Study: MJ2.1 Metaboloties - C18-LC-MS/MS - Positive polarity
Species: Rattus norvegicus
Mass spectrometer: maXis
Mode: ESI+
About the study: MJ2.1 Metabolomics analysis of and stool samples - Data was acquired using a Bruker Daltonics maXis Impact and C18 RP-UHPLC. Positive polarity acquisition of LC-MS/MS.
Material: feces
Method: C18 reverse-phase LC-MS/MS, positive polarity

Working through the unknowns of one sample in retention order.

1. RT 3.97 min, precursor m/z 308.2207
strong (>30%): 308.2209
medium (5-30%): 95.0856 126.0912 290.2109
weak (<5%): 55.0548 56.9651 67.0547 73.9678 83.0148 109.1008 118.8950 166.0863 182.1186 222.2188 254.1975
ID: Ion C18H30NO3+, likely [M+H]+ of C18H29NO3; structure open. This scan alone may not settle the call. Confidence 0.72.
Assigned peaks: m/z 55.0548 C4H7+; m/z 67.0547 C5H7+; m/z 95.0856 C7H11+; m/z 109.1008 C8H13+; m/z 126.0912 C7H12NO+; m/z 166.0863 C9H12NO2+; m/z 182.1186 C10H16NO2+; m/z 290.2109 C18H28NO2+; m/z 308.2209 precursor

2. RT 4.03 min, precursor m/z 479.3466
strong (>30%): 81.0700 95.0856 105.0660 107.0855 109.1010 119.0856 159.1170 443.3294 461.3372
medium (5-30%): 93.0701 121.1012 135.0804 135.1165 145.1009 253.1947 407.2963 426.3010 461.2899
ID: Ion C27H47N2O5+, likely [M+H]+ of C27H46N2O5; structure open. Class: Steroids and steroid derivatives. Confidence 0.75.
Assigned peaks: m/z 81.0700 C6H9+; m/z 93.0701 C7H9+; m/z 95.0856 C7H11+; m/z 105.0660 C3H9N2O2+; m/z 107.0855 C8H11+; m/z 109.1010 C8H13+; m/z 119.0856 C9H11+; m/z 121.1012 C9H13+; m/z 135.0804 C9H11O+; m/z 135.1165 C10H15+; m/z 145.1009 C11H13+; m/z 159.1170 C12H15+; m/z 253.1947 C19H25+; m/z 426.3010 C27H40NO3+; m/z 461.3372 C27H45N2O4+

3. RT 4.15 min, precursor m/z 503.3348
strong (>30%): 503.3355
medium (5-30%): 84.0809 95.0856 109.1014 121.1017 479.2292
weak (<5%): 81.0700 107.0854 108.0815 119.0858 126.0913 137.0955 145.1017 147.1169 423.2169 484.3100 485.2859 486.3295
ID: By mass alone: 147.1169 C11H15+, 145.1017 C11H13+, 126.0913 C7H12NO+, 121.1017 C9H13+, 119.0858 C9H11+, 109.1014 C8H13+, 107.0854 C8H11+, 95.0856 C7H11+, 84.0809 C5H10N+, 81.0700 C6H9+. No formula scored well. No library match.
